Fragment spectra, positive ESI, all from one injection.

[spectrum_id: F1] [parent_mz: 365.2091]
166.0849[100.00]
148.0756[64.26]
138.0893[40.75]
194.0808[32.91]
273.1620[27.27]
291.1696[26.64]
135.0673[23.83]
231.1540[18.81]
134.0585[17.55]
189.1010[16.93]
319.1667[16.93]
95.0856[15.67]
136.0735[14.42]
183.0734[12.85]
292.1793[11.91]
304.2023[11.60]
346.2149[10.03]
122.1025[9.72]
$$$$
Tentative composition C19H29N2O5+. This scan alone may not settle the call. Observed at 179 s.

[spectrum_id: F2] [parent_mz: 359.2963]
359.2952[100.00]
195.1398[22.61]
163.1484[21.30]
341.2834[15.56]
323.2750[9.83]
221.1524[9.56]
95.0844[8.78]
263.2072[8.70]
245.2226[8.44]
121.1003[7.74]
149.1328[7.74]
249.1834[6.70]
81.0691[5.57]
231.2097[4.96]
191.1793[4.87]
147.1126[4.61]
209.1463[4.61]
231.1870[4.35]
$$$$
Composition C24H39O2+; not identified further. Observed at 305 s.

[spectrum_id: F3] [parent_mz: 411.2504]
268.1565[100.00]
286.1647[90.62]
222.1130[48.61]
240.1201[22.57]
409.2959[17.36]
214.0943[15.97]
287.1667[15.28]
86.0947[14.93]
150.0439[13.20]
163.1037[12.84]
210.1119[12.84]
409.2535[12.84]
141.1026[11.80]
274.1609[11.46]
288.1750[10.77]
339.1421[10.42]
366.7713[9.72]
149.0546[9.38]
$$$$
Fragments with one fitting formula: 141.1026 C7H13N2O+. Observed at 188 s.

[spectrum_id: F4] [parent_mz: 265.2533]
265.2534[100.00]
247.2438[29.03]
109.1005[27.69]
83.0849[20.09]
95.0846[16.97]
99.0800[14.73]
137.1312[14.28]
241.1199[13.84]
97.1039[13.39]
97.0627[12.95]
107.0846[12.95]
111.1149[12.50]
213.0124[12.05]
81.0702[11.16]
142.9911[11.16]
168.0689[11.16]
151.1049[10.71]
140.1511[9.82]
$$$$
Composition C18H33O+; not identified further. Possibly formed in the source. Observed at 328 s.

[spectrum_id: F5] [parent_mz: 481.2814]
481.2807[100.00] C26H41O8+ precursor
463.2701[85.94] C26H39O7+ loss of H2O
427.2489[34.06] C26H35O5+ loss of 3 H2O
445.2592[25.17] C26H37O6+ loss of 2 H2O
409.2379[22.03] C26H33O4+ loss of H8O4
464.2820[21.58]
421.2610[20.35]
99.0437[18.32] C5H7O2+
403.2503[13.21]
435.2703[12.88]
428.2527[7.65]
367.2260[7.48] C24H31O3+
329.2153[7.14]
385.2377[6.63] C24H33O4+ loss of C2H8O4
367.1931[6.41]
323.1988[6.35]
399.2571[5.96]
201.1254[5.68]
$$$$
Ion C26H41O8+, likely [M+H]+ of C26H40O8; structure open. This scan alone may not settle the call. Confidence 0.76. Observed at 178 s.

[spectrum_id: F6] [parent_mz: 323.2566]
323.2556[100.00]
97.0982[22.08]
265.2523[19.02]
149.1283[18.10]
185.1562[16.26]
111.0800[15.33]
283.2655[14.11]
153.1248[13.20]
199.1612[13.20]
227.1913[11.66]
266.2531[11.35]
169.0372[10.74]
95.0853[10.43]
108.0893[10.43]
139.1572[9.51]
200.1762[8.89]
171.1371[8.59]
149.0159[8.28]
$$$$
Tentative composition C20H35O3+. This scan alone may not settle the call. Observed at 328 s.

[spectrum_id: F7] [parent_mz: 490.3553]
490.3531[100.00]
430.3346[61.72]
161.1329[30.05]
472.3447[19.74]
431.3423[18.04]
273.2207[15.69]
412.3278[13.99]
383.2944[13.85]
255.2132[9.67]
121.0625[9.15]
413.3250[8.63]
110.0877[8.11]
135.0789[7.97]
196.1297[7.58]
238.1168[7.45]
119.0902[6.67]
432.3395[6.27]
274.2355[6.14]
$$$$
Composition C29H48NO5+; not identified further. This scan alone may not settle the call. Observed at 187 s.

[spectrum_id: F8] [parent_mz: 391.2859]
373.2721[100.00] C24H37O3+ loss of H2O
355.2624[77.69] C24H35O2+ loss of 2 H2O
309.2604[70.95]
356.2614[31.49]
374.2814[19.87] C24H38O3+•
215.1784[18.35] C16H23+
121.1011[14.37] C9H13+
95.0856[14.06] C7H11+
338.2648[13.15]
207.1393[11.93]
245.1519[11.01] C16H21O2+
255.1914[10.40]
310.2553[9.78]
145.1056[9.48]
262.9608[9.48]
337.2506[9.48] C24H33O+ loss of 3 H2O
365.0793[9.48]
161.1427[9.17]
$$$$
Composition C24H39O4+; not identified further. This scan alone may not settle the call. Confidence 0.95. Observed at 234 s.

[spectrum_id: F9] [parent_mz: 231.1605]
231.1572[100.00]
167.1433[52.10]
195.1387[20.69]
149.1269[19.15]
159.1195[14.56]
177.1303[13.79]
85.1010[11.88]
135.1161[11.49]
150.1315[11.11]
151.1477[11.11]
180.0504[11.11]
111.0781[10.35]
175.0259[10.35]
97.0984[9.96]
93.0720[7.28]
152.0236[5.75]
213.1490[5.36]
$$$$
Tentative composition C12H23O4+. This scan alone may not settle the call. Observed at 194 s.

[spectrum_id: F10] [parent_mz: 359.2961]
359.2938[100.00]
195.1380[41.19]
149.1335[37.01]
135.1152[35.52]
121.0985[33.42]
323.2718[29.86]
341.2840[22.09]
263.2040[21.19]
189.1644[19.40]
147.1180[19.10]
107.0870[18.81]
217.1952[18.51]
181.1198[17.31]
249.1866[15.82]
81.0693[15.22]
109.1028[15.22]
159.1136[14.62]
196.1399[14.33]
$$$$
Composition C24H39O2+; not identified further. This scan alone may not settle the call. Observed at 303 s.

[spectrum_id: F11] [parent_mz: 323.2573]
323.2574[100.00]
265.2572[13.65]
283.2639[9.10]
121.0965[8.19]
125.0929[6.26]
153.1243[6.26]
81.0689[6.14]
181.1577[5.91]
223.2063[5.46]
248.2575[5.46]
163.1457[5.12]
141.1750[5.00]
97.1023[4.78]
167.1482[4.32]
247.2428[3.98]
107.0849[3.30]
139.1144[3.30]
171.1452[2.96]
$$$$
Tentative composition C20H35O3+. Observed at 327 s.

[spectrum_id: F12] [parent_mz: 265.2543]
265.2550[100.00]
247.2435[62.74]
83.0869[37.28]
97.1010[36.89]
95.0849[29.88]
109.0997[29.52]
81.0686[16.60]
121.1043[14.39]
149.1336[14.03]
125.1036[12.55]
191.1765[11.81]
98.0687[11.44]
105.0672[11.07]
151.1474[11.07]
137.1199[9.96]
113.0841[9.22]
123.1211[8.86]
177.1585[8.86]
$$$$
Losses from the precursor: H2O to 247.2435. Fragments with one fitting formula: 97.1010 C7H13+. Observed at 326 s.

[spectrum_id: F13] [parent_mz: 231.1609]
167.1439[100.00] C11H19O+ loss of CH2O2 + H2O
185.1541[30.66] C11H21O2+ loss of CH2O2
149.1339[19.23]
231.1615[9.61] C12H23O4+ precursor
168.1482[9.16]
93.0691[8.24] C7H9+
85.0678[7.32]
125.0526[6.87]
81.0717[5.72]
107.0871[5.72]
139.1479[5.72] C10H19+ loss of C2H4O4
83.0841[4.81]
97.0636[4.81] C6H9O+
186.1615[4.81]
169.1413[4.35]
135.1153[4.12]
177.1224[4.12]
189.9678[3.20]
$$$$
Ion C12H23O4+, likely [M+H]+ of C12H22O4; structure open. This scan alone may not settle the call. Confidence 0.88. Observed at 190 s.

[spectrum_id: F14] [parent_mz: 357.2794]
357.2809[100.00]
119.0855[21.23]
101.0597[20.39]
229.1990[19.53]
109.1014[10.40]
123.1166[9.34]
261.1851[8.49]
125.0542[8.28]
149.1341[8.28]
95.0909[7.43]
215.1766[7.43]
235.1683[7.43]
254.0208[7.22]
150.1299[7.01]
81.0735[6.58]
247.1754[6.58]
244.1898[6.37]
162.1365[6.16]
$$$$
Tentative composition C24H37O2+. Observed at 229 s.

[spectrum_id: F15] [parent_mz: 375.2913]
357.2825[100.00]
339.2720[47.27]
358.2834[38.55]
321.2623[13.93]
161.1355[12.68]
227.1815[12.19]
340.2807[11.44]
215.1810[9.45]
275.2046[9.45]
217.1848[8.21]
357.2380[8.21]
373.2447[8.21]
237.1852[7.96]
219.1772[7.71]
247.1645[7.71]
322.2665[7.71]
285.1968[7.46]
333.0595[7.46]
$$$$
Tentative composition C24H39O3+. Observed at 232 s.
